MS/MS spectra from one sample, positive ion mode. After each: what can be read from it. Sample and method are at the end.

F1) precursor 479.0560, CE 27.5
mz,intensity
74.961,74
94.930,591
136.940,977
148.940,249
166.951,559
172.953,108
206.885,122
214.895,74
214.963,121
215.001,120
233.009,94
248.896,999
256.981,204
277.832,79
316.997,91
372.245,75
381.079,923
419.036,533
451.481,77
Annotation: Reads as inorganic or metal-containing ion. Confidence 0.80.

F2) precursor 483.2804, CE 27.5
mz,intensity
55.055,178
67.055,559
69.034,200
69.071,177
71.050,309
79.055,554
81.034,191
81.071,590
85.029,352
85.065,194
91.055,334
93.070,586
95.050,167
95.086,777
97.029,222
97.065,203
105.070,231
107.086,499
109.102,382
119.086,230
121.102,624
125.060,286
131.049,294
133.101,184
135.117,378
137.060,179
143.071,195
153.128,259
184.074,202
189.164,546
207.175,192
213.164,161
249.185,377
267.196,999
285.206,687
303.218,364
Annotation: Neutral losses: C6H12O6 to 303.218. Small ions: 153.128 C10H17O+, 143.071 C7H11O3+, 137.060 C8H9O2+, 135.117 C10H15+, 133.101 C10H13+, 125.060 C7H9O2+, 121.102 C9H13+, 119.086 C9H11+, 109.102 C8H13+, 107.086 C8H11+, 105.070 C8H9+, 97.065 C6H9O+, 97.029 C5H5O2+, 95.086 C7H11+, 95.050 C6H7O+, 93.070 C7H9+, 91.055 C7H7+, 85.065 C5H9O+, 85.029 C4H5O2+, 81.034 C5H5O+. Often a marker: 91.055 (benzyl or tropylium); isomers are possible. No formula scored well. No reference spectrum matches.

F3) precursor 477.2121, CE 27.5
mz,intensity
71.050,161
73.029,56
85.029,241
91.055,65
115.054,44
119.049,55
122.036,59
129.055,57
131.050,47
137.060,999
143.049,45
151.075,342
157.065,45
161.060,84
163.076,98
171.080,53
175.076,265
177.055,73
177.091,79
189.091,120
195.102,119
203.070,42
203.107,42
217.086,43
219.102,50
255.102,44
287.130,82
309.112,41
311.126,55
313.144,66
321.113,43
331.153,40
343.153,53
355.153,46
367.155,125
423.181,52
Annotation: Ion C25H33O9+, likely [M+H]+ of C25H32O9; structure open. Confidence 0.83.
Peak formulas, by exact mass: 71.050 = C4H7O+; 73.029 = C3H5O2+; 85.029 = C4H5O2+; 91.055 = C7H7+; 115.054 = C9H7+; 119.049 = C8H7O+; 129.055 = C6H9O3+; 131.050 = C9H7O+; 137.060 = C8H9O2+; 143.049 = C10H7O+; 151.075 = C9H11O2+; 157.065 = C11H9O+; 161.060 = C10H9O2+; 163.076 = C10H11O2+; 171.080 = C12H11O+; 175.076 = C11H11O2+; 177.055 = C10H9O3+; 177.091 = C11H13O2+; 189.091 = C12H13O2+; 195.102 = C11H15O3+; 203.070 = C12H11O3+; 203.107 = C13H15O2+; 217.086 = C13H13O3+; 219.102 = C13H15O3+; 255.102 = C16H15O3+; 313.144 = C19H21O4+; 367.155 = C22H23O5+; 423.181 = C25H27O6+ (3 H2O lost)

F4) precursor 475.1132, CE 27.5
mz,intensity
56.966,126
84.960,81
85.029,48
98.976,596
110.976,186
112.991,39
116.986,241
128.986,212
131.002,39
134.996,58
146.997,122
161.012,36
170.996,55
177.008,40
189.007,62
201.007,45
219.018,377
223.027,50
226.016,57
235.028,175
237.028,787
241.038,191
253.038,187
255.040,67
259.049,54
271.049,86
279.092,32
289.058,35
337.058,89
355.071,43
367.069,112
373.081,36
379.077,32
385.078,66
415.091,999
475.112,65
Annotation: Likely calcium adduct ion: CaC18H27O12+. Confidence 0.82.

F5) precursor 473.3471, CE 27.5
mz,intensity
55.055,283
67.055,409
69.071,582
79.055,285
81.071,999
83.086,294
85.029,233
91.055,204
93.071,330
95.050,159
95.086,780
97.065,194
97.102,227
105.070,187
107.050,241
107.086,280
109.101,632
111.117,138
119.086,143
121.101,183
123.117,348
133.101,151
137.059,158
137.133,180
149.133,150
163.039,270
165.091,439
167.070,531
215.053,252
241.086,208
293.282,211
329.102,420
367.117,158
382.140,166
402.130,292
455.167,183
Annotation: Ranked ion formulas (unconfirmed): C26H49O7+ 0.55. Top candidate: [M+H]+ of C26H48O7. Under C26H49O7+: fragment formulas: 167.070 C9H11O3+, 165.091 C10H13O2+, 163.039 C9H7O3+, 149.133 C11H17+, 137.133 C10H17+, 137.059 C8H9O2+, 133.101 C10H13+, 123.117 C9H15+, 121.101 C9H13+, 119.086 C9H11+, 111.117 C8H15+, 109.101 C8H13+, 107.086 C8H11+, 107.050 C7H7O+, 105.070 C8H9+, 97.102 C7H13+, 97.065 C6H9O+, 95.086 C7H11+, 95.050 C6H7O+, 93.071 C7H9+, 91.055 C7H7+, 85.029 C4H5O2+, 83.086 C6H11+, 81.071 C6H9+, 79.055 C6H7+, 69.071 C5H9+, 67.055 C5H7+, 55.055 C4H7+. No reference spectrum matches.

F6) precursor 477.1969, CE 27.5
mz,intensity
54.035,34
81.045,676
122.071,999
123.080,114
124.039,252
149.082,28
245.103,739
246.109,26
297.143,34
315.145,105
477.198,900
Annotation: Neutral losses: C6H10O5 to 315.145. Small ions: 124.039 C6H6NO2+, 122.071 C6H8N3+, 81.045 C4H5N2+. No formula scored well. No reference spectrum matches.

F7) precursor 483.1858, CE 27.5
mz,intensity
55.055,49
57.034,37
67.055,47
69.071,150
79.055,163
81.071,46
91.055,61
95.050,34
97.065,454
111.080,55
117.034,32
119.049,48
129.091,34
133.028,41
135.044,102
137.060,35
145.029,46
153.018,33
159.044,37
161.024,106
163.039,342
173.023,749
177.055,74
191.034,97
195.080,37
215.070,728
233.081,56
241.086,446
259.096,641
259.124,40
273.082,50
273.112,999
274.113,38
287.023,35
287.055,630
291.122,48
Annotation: Ion C23H31O11+, likely [M+H]+ of C23H30O11; structure open. Confidence 0.74.
Peak formulas, by exact mass: 55.055 = C4H7+; 67.055 = C5H7+; 69.071 = C5H9+; 79.055 = C6H7+; 81.071 = C6H9+; 91.055 = C7H7+; 97.065 = C6H9O+; 111.080 = C7H11O+; 119.049 = C8H7O+; 133.028 = C8H5O2+; 135.044 = C8H7O2+; 145.029 = C9H5O2+; 161.024 = C9H5O3+; 163.039 = C9H7O3+; 177.055 = C10H9O3+; 191.034 = C10H7O4+; 215.070 = C13H11O3+; 233.081 = C13H13O4+; 241.086 = C15H13O3+; 259.096 = C15H15O4+; 273.082 = C8H17O10+; 273.112 = C16H17O4+

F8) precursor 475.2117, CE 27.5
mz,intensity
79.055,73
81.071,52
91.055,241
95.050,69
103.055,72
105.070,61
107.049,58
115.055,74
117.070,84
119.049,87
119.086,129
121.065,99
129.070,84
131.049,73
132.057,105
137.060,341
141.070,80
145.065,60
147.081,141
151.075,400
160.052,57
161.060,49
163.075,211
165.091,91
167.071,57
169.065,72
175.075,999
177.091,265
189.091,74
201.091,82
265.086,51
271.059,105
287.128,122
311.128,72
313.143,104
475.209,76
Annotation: Ion formula probably C29H31O6+. Confidence 0.63.
Peak formulas, by exact mass: 79.055 = C6H7+; 81.071 = C6H9+; 91.055 = C7H7+; 95.050 = C6H7O+; 103.055 = C8H7+; 105.070 = C8H9+; 107.049 = C7H7O+; 115.055 = C9H7+; 117.070 = C9H9+; 119.049 = C8H7O+; 119.086 = C9H11+; 121.065 = C8H9O+; 129.070 = C10H9+; 131.049 = C9H7O+; 132.057 = C9H8O+•; 137.060 = C8H9O2+; 141.070 = C11H9+; 145.065 = C10H9O+; 147.081 = C10H11O+; 151.075 = C9H11O2+; 161.060 = C10H9O2+; 163.075 = C10H11O2+; 165.091 = C10H13O2+; 167.071 = C9H11O3+; 169.065 = C12H9O+; 175.075 = C11H11O2+; 177.091 = C11H13O2+; 189.091 = C12H13O2+; 201.091 = C13H13O2+; 265.086 = C17H13O3+; 287.128 = C17H19O4+; 311.128 = C19H19O4+; 475.209 = precursor

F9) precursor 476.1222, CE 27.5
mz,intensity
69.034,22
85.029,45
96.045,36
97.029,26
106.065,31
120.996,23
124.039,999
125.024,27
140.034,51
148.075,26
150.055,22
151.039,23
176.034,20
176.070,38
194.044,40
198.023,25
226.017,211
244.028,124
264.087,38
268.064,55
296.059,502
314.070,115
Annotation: Neutral losses: C6H10O5 to 314.070, C6H12O6 to 296.059. Ranked ion formulas (unconfirmed): C19H26NO11S+ 0.58. Under C19H26NO11S+: peaks explained: 314.070 C13H16NO6S+, 296.059 C13H14NO5S+, 268.064 C12H14NO4S+, 244.028 C9H10NO5S+, 226.017 C9H8NO4S+, 194.044 C9H8NO4+, 85.029 C4H5O2+. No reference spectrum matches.

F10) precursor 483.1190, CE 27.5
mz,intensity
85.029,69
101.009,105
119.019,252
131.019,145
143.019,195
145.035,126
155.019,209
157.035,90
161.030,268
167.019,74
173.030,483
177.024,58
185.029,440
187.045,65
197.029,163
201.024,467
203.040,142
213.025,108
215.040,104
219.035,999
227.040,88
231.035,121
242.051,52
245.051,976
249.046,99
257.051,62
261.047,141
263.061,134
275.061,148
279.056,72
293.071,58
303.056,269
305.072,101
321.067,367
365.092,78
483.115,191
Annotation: Neutral losses: C6H10O5 to 321.067, C6H12O6 to 303.056. Small ions: 85.029 C4H5O2+. No formula scored well. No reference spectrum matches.

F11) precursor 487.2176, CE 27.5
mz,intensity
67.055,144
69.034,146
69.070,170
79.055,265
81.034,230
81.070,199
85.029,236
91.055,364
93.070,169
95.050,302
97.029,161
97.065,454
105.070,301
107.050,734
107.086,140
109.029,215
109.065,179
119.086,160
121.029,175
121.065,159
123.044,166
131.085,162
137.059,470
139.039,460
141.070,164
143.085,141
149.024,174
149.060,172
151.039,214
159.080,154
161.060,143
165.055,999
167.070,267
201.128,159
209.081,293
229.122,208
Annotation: Ion C23H35O11+, likely [M+H]+ of C23H34O11; structure open. Confidence 0.83.
Structure candidates for C23H34O11 [M+H]+, most likely first: C=CC1C(OC2OC(CO)C(O)C(O)C2O)OC=C(C(=O)OC)C1C1COC2(CCCCC2)O1 (in silico), p=15%; something else, p=85%
Peak formulas, by exact mass: 67.055 = C5H7+; 69.034 = C4H5O+; 69.070 = C5H9+; 79.055 = C6H7+; 81.034 = C5H5O+; 81.070 = C6H9+; 85.029 = C4H5O2+; 91.055 = C7H7+; 93.070 = C7H9+; 95.050 = C6H7O+; 97.029 = C5H5O2+; 97.065 = C6H9O+; 105.070 = C8H9+; 107.050 = C7H7O+; 107.086 = C8H11+; 109.029 = C6H5O2+; 109.065 = C7H9O+; 119.086 = C9H11+; 121.029 = C7H5O2+; 121.065 = C8H9O+; 123.044 = C7H7O2+; 131.085 = C10H11+; 137.059 = C8H9O2+; 139.039 = C7H7O3+; 141.070 = C11H9+; 143.085 = C11H11+; 149.024 = C8H5O3+; 149.060 = C9H9O2+; 151.039 = C8H7O3+; 159.080 = C11H11O+; 161.060 = C10H9O2+; 165.055 = C9H9O3+; 167.070 = C9H11O3+; 201.128 = C14H17O+; 209.081 = C11H13O4+

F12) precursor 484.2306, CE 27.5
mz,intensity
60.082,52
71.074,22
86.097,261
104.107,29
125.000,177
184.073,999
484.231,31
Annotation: Ion C20H39NO10P+, likely [M+H]+ of C20H38NO10P; structure open. Class: Glycerophospholipids. Confidence 0.95.
Structure candidates for C20H38NO10P [M+H]+, most likely first: CCCCCC(=O)OCC(COP(=O)([O-])OCC[N+](C)(C)C)OC(=O)CCCCC(=O)O (in silico), p=4%; CCCCCCC(=O)OCC(COP(=O)([O-])OCC[N+](C)(C)C)OC(=O)CCCC(=O)O (in silico), p=4%; CCCCCC(=O)OC(COC(=O)CCCCC(=O)O)COP(=O)([O-])OCC[N+](C)(C)C (in silico), p=3%; something else, p=89%
Peak formulas, by exact mass: 60.082 = C3H10N+; 86.097 = C5H12N+; 125.000 = C2H6O4P+; 184.073 = C5H15NO4P+; 484.231 = precursor

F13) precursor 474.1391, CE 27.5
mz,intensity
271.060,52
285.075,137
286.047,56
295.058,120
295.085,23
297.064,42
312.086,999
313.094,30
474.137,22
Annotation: Ion formula probably C23H24NO10+. Confidence 0.51.
Peak formulas, by exact mass: 312.086 = C17H14NO5+; 474.137 = precursor

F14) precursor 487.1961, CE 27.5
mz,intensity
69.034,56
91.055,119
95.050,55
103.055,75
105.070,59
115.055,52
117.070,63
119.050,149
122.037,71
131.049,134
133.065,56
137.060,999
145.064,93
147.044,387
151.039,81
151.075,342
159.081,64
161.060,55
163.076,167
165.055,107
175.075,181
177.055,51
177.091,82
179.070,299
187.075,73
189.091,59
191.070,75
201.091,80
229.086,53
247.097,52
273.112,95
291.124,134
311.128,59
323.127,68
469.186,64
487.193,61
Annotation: Ion formula probably C26H31O9+. Confidence 0.78.
Peak formulas, by exact mass: 69.034 = C4H5O+; 91.055 = C7H7+; 95.050 = C6H7O+; 103.055 = C8H7+; 105.070 = C8H9+; 115.055 = C9H7+; 117.070 = C9H9+; 119.050 = C8H7O+; 131.049 = C9H7O+; 133.065 = C9H9O+; 137.060 = C8H9O2+; 145.064 = C10H9O+; 147.044 = C9H7O2+; 151.039 = C8H7O3+; 151.075 = C9H11O2+; 159.081 = C11H11O+; 161.060 = C10H9O2+; 163.076 = C10H11O2+; 165.055 = C9H9O3+; 175.075 = C11H11O2+; 177.055 = C10H9O3+; 177.091 = C11H13O2+; 179.070 = C10H11O3+; 187.075 = C12H11O2+; 189.091 = C12H13O2+; 201.091 = C13H13O2+; 229.086 = C14H13O3+; 247.097 = C14H15O4+; 273.112 = C16H17O4+; 311.128 = C19H19O4+; 469.186 = C26H29O8+ (H2O lost); 487.193 = precursor

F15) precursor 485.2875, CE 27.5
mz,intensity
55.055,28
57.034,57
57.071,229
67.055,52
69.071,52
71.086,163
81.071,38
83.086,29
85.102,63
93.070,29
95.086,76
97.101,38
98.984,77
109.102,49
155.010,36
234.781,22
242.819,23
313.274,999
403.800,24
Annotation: Tentatively the lipid LPG 16:0 (C22H45O9P, [M+H]+). Confidence 0.67.
Peak formulas, by exact mass: 57.034 = C3H5O+; 57.071 = C4H9+; 67.055 = C5H7+; 69.071 = C5H9+; 71.086 = C5H11+; 85.102 = C6H13+; 95.086 = C7H11+; 98.984 = H4O4P+; 109.102 = C8H13+; 313.274 = C19H37O3+

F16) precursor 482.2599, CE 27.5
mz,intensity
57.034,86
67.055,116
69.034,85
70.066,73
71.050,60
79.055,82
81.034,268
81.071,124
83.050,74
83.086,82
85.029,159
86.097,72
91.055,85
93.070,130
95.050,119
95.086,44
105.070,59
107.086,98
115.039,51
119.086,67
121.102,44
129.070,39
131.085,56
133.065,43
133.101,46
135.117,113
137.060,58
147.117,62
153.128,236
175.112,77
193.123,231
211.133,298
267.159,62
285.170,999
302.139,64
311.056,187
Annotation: Ion C21H40NO11+, likely [M+NH4]+ of C21H36O11; structure open. Confidence 0.80.
Peak formulas, by exact mass: 57.034 = C3H5O+; 67.055 = C5H7+; 69.034 = C4H5O+; 71.050 = C4H7O+; 79.055 = C6H7+; 81.034 = C5H5O+; 81.071 = C6H9+; 83.050 = C5H7O+; 83.086 = C6H11+; 85.029 = C4H5O2+; 91.055 = C7H7+; 93.070 = C7H9+; 95.050 = C6H7O+; 95.086 = C7H11+; 105.070 = C8H9+; 107.086 = C8H11+; 115.039 = C5H7O3+; 119.086 = C9H11+; 121.102 = C9H13+; 131.085 = C10H11+; 133.065 = C9H9O+; 133.101 = C10H13+; 135.117 = C10H15+; 137.060 = C8H9O2+; 147.117 = C11H15+; 153.128 = C10H17O+; 175.112 = C12H15O+; 193.123 = C12H17O2+; 211.133 = C12H19O3+; 285.170 = C15H25O5+

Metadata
Study organism: Lonicera japonica
Instrument: Q Exactive
Dataset: Reference metabolome of Lonicera japonica, several tissues, redundant spectra removed
